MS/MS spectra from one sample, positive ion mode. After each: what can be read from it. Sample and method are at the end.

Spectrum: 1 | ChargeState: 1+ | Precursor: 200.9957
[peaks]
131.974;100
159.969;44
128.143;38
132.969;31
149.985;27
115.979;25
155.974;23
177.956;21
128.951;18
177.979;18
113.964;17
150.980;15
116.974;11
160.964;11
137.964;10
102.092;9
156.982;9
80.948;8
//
Likely inorganic or metal-containing ion. Confidence 0.80. tR 0.3 min.

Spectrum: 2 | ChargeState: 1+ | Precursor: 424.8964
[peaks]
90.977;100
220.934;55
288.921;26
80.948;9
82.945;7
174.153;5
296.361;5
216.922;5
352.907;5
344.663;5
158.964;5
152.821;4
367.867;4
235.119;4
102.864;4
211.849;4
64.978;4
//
Likely inorganic or metal-containing ion. A better scan would help confirm this. Confidence 0.74. tR 4.5 min.

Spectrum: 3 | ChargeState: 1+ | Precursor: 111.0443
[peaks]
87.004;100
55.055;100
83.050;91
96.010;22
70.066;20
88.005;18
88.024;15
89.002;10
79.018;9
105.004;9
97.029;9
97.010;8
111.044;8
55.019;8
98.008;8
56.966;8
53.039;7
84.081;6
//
Mass differences fit CO to 83.050. Low-mass fragments fit 97.029 C5H5O2+, 83.050 C5H7O+, 79.018 C5H3O+, 55.055 C4H7+, 55.019 C3H3O+, 53.039 C4H5+. Formula: undetermined. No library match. tR 3.2 min.

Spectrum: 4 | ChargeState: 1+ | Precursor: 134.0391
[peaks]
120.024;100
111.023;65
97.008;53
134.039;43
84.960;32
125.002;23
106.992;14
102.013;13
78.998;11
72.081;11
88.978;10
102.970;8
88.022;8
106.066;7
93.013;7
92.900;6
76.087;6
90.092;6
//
Mass differences fit CH4O to 102.013. Formula: undetermined. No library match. tR 0.3 min.

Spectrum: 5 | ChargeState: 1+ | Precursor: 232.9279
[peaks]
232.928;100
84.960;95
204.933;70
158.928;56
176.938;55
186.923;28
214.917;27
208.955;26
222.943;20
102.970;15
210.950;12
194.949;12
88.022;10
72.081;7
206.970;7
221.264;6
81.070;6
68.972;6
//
Likely inorganic or metal-containing ion. Confidence 0.80. tR 0.2 min.

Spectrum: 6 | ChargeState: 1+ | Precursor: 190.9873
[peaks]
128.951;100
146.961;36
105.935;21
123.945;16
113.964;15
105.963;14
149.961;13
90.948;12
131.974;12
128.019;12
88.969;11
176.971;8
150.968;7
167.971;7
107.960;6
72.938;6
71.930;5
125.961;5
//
Likely inorganic or metal-containing ion. Confidence 0.80. tR 0.3 min.

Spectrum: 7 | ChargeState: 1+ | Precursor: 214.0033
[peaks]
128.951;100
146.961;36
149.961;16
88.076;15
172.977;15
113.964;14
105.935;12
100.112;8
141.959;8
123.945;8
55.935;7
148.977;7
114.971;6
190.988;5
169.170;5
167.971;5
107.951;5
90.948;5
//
Likely inorganic or metal-containing ion. Confidence 0.80. tR 0.3 min.

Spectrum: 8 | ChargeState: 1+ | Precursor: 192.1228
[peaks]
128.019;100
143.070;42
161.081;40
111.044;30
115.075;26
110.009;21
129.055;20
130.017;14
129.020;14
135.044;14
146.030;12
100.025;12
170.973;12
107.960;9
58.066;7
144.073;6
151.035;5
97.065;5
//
Ion formula C8H18NO4+; adduct and structure open. Much of the strong signal is not assigned to this ion. tR 3.2 min.

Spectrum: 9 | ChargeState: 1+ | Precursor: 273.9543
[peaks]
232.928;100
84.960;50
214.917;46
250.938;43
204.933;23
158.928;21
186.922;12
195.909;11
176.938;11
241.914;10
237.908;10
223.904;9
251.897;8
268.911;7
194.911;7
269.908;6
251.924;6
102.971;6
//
Likely inorganic or metal-containing ion. Confidence 0.80. tR 0.2 min.

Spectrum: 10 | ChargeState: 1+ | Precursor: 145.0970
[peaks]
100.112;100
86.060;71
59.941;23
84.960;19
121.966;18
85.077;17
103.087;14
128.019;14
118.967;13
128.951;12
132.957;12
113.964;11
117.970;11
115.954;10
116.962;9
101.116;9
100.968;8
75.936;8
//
Likely formula C6H12N2O2 ([M+H]+, ion C6H13N2O2+). Much of the strong signal is not assigned to this ion. tR 0.3 min.

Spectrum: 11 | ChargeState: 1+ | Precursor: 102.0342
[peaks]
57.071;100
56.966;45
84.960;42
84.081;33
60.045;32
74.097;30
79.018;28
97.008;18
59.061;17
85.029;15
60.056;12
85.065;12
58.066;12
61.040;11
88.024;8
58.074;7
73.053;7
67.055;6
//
Formula: undetermined. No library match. tR 0.7 min.

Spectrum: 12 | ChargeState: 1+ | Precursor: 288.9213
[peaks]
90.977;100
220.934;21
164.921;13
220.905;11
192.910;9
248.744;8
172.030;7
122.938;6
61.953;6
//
Likely inorganic or metal-containing ion. A better scan would help confirm this. Confidence 0.78. tR 0.8 min.

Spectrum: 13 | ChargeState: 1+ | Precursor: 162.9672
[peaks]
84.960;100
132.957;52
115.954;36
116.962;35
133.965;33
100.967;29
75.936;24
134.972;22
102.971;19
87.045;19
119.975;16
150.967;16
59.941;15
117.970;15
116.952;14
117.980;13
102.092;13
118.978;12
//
Likely inorganic or metal-containing ion. Confidence 0.80. tR 0.2 min.

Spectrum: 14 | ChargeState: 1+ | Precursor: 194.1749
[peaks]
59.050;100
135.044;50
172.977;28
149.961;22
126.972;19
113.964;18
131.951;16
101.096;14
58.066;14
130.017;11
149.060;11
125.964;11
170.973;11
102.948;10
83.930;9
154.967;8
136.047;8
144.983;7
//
Likely formula C9H20O3 ([M+NH4]+, ion C9H24NO3+). tR 3.1 min.

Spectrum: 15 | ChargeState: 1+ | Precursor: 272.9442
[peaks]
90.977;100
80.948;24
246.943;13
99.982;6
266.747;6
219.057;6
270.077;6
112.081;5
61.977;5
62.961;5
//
Likely inorganic or metal-containing ion. Confidence 0.80. tR 3.7 min.

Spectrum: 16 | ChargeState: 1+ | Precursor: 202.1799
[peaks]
202.180;100 = precursor
102.092;36 = C5H12NO+ (loss of C6H12O)
132.969;12
62.061;12 = C2H8NO+ (loss of C9H16O)
133.975;7
116.975;7
160.964;6
162.007;4
85.065;3 = C5H9O+ (loss of C6H15NO)
109.065;3 = C7H9O+ (loss of C4H15NO)
150.980;3
128.144;3 = C8H18N+ (loss of C3H6O2)
103.095;3
128.951;3
132.143;2
156.919;2
180.978;2
67.013;2
//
Tentatively 4-Hydroxy-1-(2-hydroxyethyl)-2,2,6,6-tetramethylpiperidine, CC1(C)CC(O)CC(C)(C)N1CCO (C11H23NO2, [M+H]+). Confidence 0.59. tR 0.3 min.
Chance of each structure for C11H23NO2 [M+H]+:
4-Hydroxy-1-(2-hydroxyethyl)-2,2,6,6-tetramethylpiperidine, CC1(C)CC(O)CC(C)(C)N1CCO: 59%
1-hydroxy-2,2,6-trimethyl-6-propylpiperidin-4-ol, CCCC1(C)CC(O)CC(C)(C)N1O: 7%
1-(2-hydroxyethyl)-2,2,5,5-tetramethylpiperidin-4-ol, CC1(C)CN(CCO)C(C)(C)CC1O: 6%
2,2-diethyl-1-hydroxy-6,6-dimethylpiperidin-4-ol, CCC1(CC)CC(O)CC(C)(C)N1O: 3%
other: 25%

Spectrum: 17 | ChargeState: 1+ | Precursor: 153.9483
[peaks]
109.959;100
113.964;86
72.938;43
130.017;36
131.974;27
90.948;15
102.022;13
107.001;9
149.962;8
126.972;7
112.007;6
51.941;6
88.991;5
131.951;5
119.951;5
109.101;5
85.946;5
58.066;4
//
Likely inorganic or metal-containing ion. Confidence 0.80. tR 0.3 min.

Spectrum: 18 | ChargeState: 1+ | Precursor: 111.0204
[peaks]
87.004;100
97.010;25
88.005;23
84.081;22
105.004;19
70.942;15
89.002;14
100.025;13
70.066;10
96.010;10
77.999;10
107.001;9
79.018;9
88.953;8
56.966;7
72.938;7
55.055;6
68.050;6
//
Formula: undetermined. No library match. tR 1.7 min.

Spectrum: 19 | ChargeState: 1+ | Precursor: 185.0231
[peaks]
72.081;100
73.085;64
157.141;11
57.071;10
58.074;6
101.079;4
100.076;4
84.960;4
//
Likely inorganic or metal-containing ion. A better scan would help confirm this. Confidence 0.78. tR 3.1 min.

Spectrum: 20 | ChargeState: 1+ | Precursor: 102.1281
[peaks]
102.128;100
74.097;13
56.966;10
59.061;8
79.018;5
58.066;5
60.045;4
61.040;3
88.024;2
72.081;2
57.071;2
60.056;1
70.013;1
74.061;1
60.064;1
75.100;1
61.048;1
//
Tentatively Triethylamine, CCN(CC)CC (C6H15N, [M+H]+). tR 3.6 min.

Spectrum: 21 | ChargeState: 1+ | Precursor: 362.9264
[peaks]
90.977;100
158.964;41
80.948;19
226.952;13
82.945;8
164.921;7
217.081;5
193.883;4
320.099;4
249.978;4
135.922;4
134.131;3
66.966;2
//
Likely inorganic or metal-containing ion. Confidence 0.80. tR 3.2 min.

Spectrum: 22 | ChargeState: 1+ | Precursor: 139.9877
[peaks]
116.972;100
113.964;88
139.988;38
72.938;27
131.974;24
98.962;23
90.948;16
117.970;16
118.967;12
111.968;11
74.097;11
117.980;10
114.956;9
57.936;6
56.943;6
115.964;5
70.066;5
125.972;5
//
Likely inorganic or metal-containing ion. Confidence 0.80. tR 0.2 min.

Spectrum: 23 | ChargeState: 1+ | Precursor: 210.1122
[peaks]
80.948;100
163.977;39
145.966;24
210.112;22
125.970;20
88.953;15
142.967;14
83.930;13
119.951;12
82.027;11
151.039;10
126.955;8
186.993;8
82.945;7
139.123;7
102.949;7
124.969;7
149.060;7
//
Best ion formula, uncertain: C11H16NO3+. Much of the strong signal is not assigned to this ion. tR 0.3 min.

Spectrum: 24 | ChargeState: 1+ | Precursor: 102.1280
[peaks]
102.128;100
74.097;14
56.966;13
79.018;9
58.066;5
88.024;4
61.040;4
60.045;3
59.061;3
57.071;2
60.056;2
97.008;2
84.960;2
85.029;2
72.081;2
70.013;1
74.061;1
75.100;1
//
Tentatively Triethylamine, CCN(CC)CC (C6H15N, [M+H]+). tR 2.5 min.

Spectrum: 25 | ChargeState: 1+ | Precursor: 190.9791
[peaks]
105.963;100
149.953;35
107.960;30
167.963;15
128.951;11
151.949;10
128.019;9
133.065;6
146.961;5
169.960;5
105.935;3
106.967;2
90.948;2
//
Likely inorganic or metal-containing ion. Confidence 0.80. tR 0.3 min.

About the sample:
Organism or sample type: Homo sapiens
Acquired on: Q Exactive
Material: blood plasma
Project: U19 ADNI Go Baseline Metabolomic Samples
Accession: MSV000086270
